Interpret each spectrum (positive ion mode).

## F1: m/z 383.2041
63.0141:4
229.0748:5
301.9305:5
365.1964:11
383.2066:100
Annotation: Ion formula probably C18H32NaO7+. This scan alone may not settle the call. Retention time: 3.5 min.

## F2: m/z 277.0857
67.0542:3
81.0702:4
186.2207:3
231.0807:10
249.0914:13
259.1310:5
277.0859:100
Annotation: Tentatively Tanshinone I, Cc1coc2c1C(=O)C(=O)c1c-2ccc2c(C)cccc12 or a related isomer (C18H12O3, [M+H]+). Retention time: 3.4 min.
Peak assignments: 277.0859: C18H13O3+ (precursor); 249.0914: C17H13O2+; 231.0807: C17H11O+
Chance of each structure for C18H12O3 [M+H]+: Tanshinone I, Cc1coc2c1C(=O)C(=O)c1c-2ccc2c(C)cccc12: 0.32; 2,8-dihydroxy-10H-benzo[a]anthracen-9-one, O=C1CC=c2cc3c(ccc4ccc(O)cc43)cc2=C1O: 0.03; 6-hydroxy-7,8-dihydrobenzo[g]phenanthrene-1,4-dione, O=C1C=CC(=O)c2c1cc(O)c1c2-c2ccccc2CC1: 0.03; Isotanshinone II, Cc1coc2c1C(=O)C(=O)c1ccc3c(C)cccc3c1-2: 0.03; something else: 0.59

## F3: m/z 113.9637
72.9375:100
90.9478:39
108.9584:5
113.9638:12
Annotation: Reads as iron adduct ion (FeC2H4NO+). Retention time: 3.5 min.

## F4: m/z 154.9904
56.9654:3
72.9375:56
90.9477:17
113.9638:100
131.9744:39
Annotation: Likely inorganic or metal-containing ion. Retention time: 3.5 min.

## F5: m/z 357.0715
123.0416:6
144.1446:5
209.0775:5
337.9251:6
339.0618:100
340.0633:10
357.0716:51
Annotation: Neutral losses: H2O to 339.0618. Ranked ion formulas (unconfirmed): C14H19ClNaO7+, score 0.41. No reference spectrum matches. Retention time: 3.4 min.

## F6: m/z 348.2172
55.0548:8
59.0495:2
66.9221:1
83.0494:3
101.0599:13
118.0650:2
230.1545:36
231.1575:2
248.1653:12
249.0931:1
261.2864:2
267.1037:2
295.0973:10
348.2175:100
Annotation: Ion formula probably C20H30NO4+. Retention time: 3.5 min.
Peak assignments: 348.2175: C20H30NO4+ (precursor); 248.1653: C15H22NO2+; 230.1545: C15H20NO+; 118.0650: C8H8N+; 101.0599: C5H9O2+; 83.0494: C5H7O+; 59.0495: C3H7O+; 55.0548: C4H7+
Chance of each structure for C20H30NO4 [M]+: O=C(O)CCCCCCCC=Cc1cccc[n+]1CCCCC(=O)O (in silico): 0.13; O=C(O)CCCCCCCC=Cc1ccc[n+](CCCCC(=O)O)c1 (in silico): 0.04; something else: 0.83

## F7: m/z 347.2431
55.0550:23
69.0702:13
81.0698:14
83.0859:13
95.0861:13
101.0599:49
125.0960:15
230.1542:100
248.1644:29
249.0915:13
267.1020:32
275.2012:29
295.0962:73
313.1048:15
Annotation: Ion formula probably C18H35O6+. This scan alone may not settle the call. Some main peaks are unassigned, so the spectrum may be mixed. Retention time: 3.5 min.

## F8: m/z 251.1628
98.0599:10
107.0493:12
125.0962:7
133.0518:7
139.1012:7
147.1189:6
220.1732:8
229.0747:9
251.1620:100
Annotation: Ion formula probably C13H24NaO3+. This scan alone may not settle the call. Retention time: 3.5 min.

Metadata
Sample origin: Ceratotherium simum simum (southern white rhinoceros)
Acquired on: Q Exactive
Run details: health: healthy; method: C18 reverse phase, positive ESI, Q Exactive; material: feces; sex: female; extract: methanol-water (1:1); latitude and longitude as deposited: 32.88 N, 117.23 W; setting: zoo
Title: SD Zoo - Rhino fecal samples 2019
